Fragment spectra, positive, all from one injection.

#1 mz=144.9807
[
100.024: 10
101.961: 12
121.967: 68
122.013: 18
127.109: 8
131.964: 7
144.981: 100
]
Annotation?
Reads as iron adduct ion (FeC3H7NO2+). A better scan would help confirm this. Confidence 0.93. RT 294 s.

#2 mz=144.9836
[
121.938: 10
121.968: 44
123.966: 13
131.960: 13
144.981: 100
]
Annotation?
Tentative composition C5H2N2NaS+. RT 291 s.

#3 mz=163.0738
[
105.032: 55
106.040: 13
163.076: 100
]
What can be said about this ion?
Composition C10H11O2+; not identified further. A better scan would help confirm this. Confidence 0.98. RT 317 s.
Possible structures (probability): Allyl benzoate, C=CCOC(=O)c1ccccc1 as [M+H]+, p=0.34; Benzoylacetone, CC(=O)CC(=O)c1ccccc1 as [M+H]+, p=0.10; 3-hydroxypropyl benzoate, O=C(OCCCO)c1ccccc1 as [M+H-H2O]+, p=0.05; not listed, p=0.51
Fragment ions: 105.032 = C7H5O+; 163.076 = precursor

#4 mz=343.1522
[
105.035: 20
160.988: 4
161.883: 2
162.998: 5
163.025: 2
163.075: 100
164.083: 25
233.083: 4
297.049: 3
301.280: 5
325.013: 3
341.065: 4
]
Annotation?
Likely Di(propylene glycol) dibenzoate, CC(COCC(C)OC(=O)c1ccccc1)OC(=O)c1ccccc1 or a close isomer (C20H22O5, [M+H]+). A better scan would help confirm this. Confidence 0.70. RT 281 s.
Possible structures for C20H22O5 [M+H]+ (probability): Di(propylene glycol) dibenzoate, CC(COCC(C)OC(=O)c1ccccc1)OC(=O)c1ccccc1, p=0.42; 2-(2-benzoyloxypropoxy)propyl benzoate, CC(COC(=O)c1ccccc1)OCC(C)OC(=O)c1ccccc1, p=0.04; not listed, p=0.54
Fragment ions: 163.075 = C10H11O2+; 233.083 = C13H13O4+

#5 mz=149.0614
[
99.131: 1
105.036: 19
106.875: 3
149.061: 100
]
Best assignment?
Tentative composition C6H13O2S+. Confidence 0.56. RT 365 s.
Fragment ions: 105.036 = C4H9OS+; 149.061 = precursor

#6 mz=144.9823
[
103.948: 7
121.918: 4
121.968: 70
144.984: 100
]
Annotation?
Composition C5H2N2NaS+; not identified further. A better scan would help confirm this. RT 353 s.

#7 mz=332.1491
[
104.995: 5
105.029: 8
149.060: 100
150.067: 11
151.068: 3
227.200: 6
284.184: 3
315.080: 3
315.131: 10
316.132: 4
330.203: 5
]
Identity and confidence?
Composition C18H22NO5+; not identified further. A better scan would help confirm this. Confidence 0.96. RT 348 s.
Possible structures for C18H18O5 [M+NH4]+ (probability): Diethylene glycol dibenzoate, O=C(OCCOCCOC(=O)c1ccccc1)c1ccccc1, p=0.30; not listed, p=0.70
Fragment ions: 149.060 = C9H9O2+

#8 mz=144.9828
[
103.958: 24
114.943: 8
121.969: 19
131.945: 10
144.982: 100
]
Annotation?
Tentative composition C5H2N2NaS+. RT 324 s.

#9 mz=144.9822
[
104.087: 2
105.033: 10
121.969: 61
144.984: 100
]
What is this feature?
Tentative composition C5H2N2NaS+. A better scan would help confirm this. RT 321 s.

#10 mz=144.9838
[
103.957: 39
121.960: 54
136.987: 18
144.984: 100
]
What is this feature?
Tentative composition C5H2N2NaS+. A better scan would help confirm this. RT 328 s.

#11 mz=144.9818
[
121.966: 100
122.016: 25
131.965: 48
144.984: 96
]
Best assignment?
Tentative composition C5H2N2NaS+. A better scan would help confirm this. Much of the strong signal is not assigned to this ion. RT 295 s.

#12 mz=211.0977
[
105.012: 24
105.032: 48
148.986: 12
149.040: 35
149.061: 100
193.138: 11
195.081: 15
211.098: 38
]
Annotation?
[M+H]+ of C11H14O4; best candidate, uncertain: 2-(2-Hydroxyethoxy)ethyl benzoate, O=C(OCCOCCO)c1ccccc1. Confidence 0.57. RT 312 s.
Possible structures for C11H14O4 [M+H]+ (probability): 2-(2-Hydroxyethoxy)ethyl benzoate, O=C(OCCOCCO)c1ccccc1, p=0.57; not listed, p=0.43
Fragment ions: 105.032 = C7H5O+; 149.061 = C9H9O2+; 211.098 = precursor

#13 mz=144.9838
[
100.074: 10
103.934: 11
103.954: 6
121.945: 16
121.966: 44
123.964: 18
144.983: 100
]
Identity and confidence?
Tentative composition C5H2N2NaS+. A better scan would help confirm this. RT 328 s.

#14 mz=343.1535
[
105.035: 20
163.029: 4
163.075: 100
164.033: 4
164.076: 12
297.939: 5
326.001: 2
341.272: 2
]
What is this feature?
Likely Di(propylene glycol) dibenzoate, CC(COCC(C)OC(=O)c1ccccc1)OC(=O)c1ccccc1 (C20H22O5, [M+H]+). A better scan would help confirm this. Confidence 0.74. RT 316 s.
Possible structures for C20H22O5 [M+H]+ (probability): Di(propylene glycol) dibenzoate, CC(COCC(C)OC(=O)c1ccccc1)OC(=O)c1ccccc1, p=0.74; 2-(2-benzoyloxypropoxy)propyl benzoate, CC(COC(=O)c1ccccc1)OCC(C)OC(=O)c1ccccc1, p=0.04; not listed, p=0.22
Fragment ions: 105.035 = C7H5O+ benzoyl; 163.075 = C10H11O2+ (piece *CC(C)OC(=O)c1ccccc1)

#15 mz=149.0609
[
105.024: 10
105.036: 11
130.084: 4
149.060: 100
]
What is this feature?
Tentative composition C9H9O2+. Possibly formed in the source. RT 379 s.

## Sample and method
Mass spectrometer: maXis
Study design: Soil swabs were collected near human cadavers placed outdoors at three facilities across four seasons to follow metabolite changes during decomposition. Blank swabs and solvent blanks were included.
Run type: blank
Method: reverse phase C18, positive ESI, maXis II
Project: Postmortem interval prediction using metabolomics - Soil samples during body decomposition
